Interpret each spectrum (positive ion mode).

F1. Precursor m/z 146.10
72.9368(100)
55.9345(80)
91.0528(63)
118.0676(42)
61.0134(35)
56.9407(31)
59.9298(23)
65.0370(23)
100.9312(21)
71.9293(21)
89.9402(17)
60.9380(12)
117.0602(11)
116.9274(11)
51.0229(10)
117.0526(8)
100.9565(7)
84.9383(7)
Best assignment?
Reads as inorganic or metal-containing ion. Estimated probability 0.80. Retention time: 4.3 min.

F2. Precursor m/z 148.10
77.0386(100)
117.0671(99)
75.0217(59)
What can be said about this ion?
Reads as inorganic or metal-containing ion. A better scan would help confirm this. Estimated probability 0.75. Retention time: 4.3 min.

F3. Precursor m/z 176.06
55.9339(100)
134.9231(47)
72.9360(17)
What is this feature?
Reads as inorganic or metal-containing ion. A better scan would help confirm this. Estimated probability 0.78. Retention time: 4.2 min.

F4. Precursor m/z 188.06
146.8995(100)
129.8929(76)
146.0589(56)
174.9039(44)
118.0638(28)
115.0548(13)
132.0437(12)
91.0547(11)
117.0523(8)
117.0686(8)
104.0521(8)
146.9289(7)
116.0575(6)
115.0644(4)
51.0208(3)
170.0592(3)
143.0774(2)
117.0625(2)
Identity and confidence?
Reads as inorganic or metal-containing ion. A better scan would help confirm this. Estimated probability 0.78. Retention time: 4.2 min.

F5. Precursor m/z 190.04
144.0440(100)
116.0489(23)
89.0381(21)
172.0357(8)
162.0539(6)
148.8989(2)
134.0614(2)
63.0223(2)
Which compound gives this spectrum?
Reads as inorganic or metal-containing ion. A better scan would help confirm this. Estimated probability 0.78. Retention time: 4.2 min.

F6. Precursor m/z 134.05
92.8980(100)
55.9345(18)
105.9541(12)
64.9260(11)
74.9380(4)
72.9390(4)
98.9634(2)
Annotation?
Reads as inorganic or metal-containing ion. Estimated probability 0.80. Retention time: 4.2 min.

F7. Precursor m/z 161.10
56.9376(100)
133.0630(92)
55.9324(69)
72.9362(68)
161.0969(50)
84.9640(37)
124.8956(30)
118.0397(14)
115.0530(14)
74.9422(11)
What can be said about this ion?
Reads as inorganic or metal-containing ion. A better scan would help confirm this. Estimated probability 0.78. Retention time: 4.3 min.

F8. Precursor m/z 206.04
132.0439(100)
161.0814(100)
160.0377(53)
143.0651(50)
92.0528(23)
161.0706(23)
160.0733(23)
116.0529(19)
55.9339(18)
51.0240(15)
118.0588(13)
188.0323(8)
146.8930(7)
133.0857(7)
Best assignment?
Reads as siloxane background ion. A better scan would help confirm this. Estimated probability 0.93. The spectrum may be mixed. Retention time: 4.2 min.

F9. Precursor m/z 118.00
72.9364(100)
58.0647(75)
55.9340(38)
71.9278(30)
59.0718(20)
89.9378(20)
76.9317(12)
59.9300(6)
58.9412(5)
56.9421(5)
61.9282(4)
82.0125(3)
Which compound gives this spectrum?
Reads as inorganic or metal-containing ion. Estimated probability 0.80. Retention time: 4.3 min.

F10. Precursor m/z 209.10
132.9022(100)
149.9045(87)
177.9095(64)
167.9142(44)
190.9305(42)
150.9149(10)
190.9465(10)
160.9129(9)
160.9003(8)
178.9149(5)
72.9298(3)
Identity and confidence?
Reads as inorganic or metal-containing ion. Estimated probability 0.80. Retention time: 4.2 min.

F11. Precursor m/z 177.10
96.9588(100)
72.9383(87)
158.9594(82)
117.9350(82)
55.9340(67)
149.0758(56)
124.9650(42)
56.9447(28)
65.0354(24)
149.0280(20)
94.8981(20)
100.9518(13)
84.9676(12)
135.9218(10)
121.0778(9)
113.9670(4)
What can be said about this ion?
Reads as inorganic or metal-containing ion. Estimated probability 0.80. Retention time: 4.3 min.

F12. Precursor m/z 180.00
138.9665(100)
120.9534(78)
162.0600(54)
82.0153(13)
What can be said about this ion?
Reads as inorganic or metal-containing ion. A better scan would help confirm this. Estimated probability 0.78. The spectrum may be mixed. Retention time: 4.2 min.

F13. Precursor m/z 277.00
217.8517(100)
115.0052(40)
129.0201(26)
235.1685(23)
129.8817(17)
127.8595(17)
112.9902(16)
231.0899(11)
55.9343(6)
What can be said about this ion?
Reads as inorganic or metal-containing ion. A better scan would help confirm this. Estimated probability 0.78. Retention time: 4.2 min.

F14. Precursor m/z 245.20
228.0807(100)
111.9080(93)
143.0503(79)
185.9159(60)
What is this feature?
Reads as inorganic or metal-containing ion. A better scan would help confirm this. Estimated probability 0.78. Retention time: 4.2 min.

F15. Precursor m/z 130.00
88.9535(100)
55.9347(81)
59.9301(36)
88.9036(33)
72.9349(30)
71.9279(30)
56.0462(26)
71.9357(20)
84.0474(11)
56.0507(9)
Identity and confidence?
Reads as inorganic or metal-containing ion. A better scan would help confirm this. Estimated probability 0.78. Retention time: 4.2 min.

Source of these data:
Species: Mus musculus
MS platform: ABI Sciex 5600 TripleTOF
Material: serum
Treatment: PCB126
Genotype: wild type
Run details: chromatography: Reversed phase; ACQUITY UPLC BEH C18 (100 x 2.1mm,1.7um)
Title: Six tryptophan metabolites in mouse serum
